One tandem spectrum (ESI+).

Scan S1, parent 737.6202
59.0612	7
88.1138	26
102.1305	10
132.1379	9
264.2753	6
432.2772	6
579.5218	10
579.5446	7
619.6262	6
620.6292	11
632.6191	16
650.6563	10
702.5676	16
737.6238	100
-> By mass alone: 132.1379 C7H18NO+, 59.0612 C2H7N2+. Eluted at 8.6 min.

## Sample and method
Sample origin: Rattus norvegicus
Sample metadata: method: RP LC-QTOF; material: plasma
Title: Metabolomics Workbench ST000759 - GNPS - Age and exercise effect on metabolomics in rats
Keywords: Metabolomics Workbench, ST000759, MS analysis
